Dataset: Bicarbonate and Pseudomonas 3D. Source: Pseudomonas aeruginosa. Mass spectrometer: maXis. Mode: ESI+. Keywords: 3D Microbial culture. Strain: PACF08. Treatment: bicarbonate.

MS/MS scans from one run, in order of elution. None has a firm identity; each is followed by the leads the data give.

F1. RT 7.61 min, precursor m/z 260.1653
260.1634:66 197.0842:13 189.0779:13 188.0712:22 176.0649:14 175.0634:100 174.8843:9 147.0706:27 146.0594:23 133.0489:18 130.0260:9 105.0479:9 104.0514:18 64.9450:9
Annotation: [M+H]+ of C16H21NO2; probably 2-heptyl-3-hydroxy-4(1H)-Quinolone, CCCCCCCc1nc2ccccc2c(O)c1O or a near isomer. Likely class: Quinolines and derivatives.
Possible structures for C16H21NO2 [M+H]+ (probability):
  2-heptyl-3-hydroxy-4(1H)-Quinolone, CCCCCCCc1nc2ccccc2c(O)c1O (0.43)
  none of these (0.57)

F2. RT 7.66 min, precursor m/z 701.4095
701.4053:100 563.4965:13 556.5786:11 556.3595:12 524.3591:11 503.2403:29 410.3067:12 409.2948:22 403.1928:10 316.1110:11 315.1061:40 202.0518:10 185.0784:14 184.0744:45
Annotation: Unknown.

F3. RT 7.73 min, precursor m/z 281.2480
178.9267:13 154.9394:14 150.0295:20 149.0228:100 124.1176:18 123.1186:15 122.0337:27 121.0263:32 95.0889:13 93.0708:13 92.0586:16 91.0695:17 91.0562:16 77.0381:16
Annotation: Assigned ions: 93.0708 C7H9+, 77.0381 C6H5+. Best ion formula, uncertain: C18H33O2+. Much of the strong signal is not assigned to this ion.

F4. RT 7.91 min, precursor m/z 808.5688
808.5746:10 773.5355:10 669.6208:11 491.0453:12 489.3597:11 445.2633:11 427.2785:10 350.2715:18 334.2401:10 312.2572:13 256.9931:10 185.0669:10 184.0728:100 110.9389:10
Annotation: Best ion formula, uncertain: C42H83NO11P+. Likely class: Glycerophospholipids.
Possible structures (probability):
  CCCCCCCCCCCCCCCC(=O)OCC(COP(=O)([O-])OCC[N+](C)(C)C)OC(=O)CCCCCCCC1OOC(CCCCCCCC)O1 as [M+H]+ (0.44)
  CCCCCCCCCCCCCCCC(=O)OCC(COP(=O)(O)OCC[N+](C)(C)C)OC(=O)CCCCCCCC1OOOC1CCCCCCCC as [M]+ (0.04)
  none of these (0.52)

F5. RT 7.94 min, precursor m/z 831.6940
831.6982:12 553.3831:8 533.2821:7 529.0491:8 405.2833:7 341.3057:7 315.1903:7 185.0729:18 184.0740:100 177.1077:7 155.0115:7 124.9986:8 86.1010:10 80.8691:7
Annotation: Likely formula C47H92NO7P ([M+NH4]+, ion C47H96N2O7P+).

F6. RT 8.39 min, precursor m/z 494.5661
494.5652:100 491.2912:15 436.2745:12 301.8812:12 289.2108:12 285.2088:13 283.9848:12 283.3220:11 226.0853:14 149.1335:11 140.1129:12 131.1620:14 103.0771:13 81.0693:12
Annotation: Best ion formula, uncertain: C34H72N+. Much of the strong signal is not assigned to this ion.

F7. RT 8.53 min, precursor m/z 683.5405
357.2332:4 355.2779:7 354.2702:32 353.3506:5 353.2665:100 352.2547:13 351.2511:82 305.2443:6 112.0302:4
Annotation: Composition C38H76NaO8+; not identified further. A better scan would help confirm this.

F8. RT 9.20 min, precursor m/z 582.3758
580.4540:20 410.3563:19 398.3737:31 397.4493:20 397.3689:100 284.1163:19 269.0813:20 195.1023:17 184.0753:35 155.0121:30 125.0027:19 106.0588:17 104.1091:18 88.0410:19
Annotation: Best ion formula, uncertain: C28H57NO9P+.

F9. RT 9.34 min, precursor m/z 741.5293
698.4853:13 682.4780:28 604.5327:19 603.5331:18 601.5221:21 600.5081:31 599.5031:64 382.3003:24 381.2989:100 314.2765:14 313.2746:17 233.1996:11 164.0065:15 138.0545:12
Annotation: No annotation.

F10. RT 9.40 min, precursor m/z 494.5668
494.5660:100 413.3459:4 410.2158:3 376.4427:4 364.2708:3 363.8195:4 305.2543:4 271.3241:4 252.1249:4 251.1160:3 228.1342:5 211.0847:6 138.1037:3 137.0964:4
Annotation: Best ion formula, uncertain: C34H72N+. A better scan would help confirm this.

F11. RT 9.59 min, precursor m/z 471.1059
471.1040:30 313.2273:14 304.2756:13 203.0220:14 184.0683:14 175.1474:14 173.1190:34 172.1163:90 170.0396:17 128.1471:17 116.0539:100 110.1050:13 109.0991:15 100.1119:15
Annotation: Ranked ion formulas (unconfirmed): C19H23N2O10S+ (score 0.15, explains 66%). Small ions: 100.1119 C6H14N+.

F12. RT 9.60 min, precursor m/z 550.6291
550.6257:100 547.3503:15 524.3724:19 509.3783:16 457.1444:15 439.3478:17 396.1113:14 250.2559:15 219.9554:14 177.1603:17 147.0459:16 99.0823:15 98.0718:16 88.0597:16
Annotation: Best ion formula, uncertain: C38H80N+. A better scan would help confirm this. Much of the strong signal is not assigned to this ion.

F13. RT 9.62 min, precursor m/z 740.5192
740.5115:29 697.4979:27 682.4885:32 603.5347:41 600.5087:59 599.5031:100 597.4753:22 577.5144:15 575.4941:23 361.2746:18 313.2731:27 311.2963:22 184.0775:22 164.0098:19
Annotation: Best ion formula, uncertain: C41H75NO8P+. Likely class: Glycerophospholipids.

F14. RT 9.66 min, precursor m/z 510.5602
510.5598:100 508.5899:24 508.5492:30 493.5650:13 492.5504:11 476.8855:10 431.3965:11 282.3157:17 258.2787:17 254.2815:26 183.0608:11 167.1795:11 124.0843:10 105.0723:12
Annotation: Best ion formula, uncertain: C34H72NO+.

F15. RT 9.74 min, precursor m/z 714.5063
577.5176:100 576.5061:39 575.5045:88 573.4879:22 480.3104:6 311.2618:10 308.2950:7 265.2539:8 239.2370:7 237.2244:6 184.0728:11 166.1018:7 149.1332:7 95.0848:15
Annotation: Best ion formula, uncertain: C39H73NO8P+. Likely class: Glycerophospholipids.

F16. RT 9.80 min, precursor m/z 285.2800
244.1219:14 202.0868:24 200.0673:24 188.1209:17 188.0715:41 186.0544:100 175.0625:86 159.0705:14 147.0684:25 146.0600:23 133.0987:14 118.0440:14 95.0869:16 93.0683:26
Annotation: No confident match or formula.

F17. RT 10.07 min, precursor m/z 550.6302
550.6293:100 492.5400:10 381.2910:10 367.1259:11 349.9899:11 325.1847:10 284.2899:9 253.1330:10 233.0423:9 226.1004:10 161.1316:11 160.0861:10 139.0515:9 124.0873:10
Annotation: Best ion formula, uncertain: C38H80N+. A better scan would help confirm this.

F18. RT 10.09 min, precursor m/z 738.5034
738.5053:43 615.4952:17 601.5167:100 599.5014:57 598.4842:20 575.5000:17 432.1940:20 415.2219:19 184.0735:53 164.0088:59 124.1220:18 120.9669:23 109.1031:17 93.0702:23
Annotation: Best ion formula, uncertain: C39H74NNaO8P+. This ion alone may not settle the call.

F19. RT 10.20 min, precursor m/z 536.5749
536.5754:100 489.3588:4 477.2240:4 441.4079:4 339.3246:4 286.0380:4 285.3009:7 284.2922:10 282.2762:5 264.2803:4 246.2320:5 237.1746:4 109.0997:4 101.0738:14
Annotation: Best ion formula, uncertain: C36H74NO+. A better scan would help confirm this.

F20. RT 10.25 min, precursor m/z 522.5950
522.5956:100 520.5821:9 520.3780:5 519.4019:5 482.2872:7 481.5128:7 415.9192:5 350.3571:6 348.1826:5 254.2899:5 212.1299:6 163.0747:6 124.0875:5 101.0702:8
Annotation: Best ion formula, uncertain: C36H76N+. A better scan would help confirm this.

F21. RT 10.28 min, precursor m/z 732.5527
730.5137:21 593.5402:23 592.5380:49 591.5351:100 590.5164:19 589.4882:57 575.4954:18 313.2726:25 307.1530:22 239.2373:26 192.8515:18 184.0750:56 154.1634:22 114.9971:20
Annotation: Best ion formula, uncertain: C40H79NO8P+.

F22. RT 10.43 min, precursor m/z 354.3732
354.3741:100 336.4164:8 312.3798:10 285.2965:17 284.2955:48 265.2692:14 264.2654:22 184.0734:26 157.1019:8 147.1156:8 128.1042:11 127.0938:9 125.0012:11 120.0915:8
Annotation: Unknown.

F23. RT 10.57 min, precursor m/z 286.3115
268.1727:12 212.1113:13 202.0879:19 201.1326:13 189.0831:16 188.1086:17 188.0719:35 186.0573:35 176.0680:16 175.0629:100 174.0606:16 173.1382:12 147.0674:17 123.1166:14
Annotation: Unassigned.

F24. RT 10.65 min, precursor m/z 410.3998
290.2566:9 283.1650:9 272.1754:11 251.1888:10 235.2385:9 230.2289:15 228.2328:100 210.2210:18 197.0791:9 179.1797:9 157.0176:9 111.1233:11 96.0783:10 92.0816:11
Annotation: Best ion formula, uncertain: C26H52NO2+.

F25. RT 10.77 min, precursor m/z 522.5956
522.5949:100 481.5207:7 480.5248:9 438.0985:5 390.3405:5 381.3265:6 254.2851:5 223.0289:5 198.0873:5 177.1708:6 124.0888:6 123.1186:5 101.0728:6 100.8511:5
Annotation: Best ion formula, uncertain: C36H76N+. A better scan would help confirm this.

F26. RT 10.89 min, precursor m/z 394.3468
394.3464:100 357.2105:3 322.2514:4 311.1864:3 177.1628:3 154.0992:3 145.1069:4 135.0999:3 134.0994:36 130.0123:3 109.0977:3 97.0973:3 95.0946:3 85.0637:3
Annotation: Best ion formula, uncertain: C28H44N+.

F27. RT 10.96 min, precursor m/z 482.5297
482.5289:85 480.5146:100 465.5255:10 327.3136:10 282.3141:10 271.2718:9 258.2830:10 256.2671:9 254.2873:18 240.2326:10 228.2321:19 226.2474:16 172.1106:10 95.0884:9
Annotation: Best ion formula, uncertain: C32H68NO+. A better scan would help confirm this.

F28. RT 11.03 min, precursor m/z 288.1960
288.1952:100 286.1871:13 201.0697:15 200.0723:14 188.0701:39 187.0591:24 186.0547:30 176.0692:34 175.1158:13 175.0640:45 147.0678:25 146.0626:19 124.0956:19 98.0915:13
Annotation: Composition C18H26NO2+; not identified further.

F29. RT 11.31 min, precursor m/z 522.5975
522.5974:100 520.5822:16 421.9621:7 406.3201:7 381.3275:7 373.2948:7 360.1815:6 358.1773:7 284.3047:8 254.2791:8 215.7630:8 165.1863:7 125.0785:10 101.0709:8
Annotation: Best ion formula, uncertain: C36H76N+.
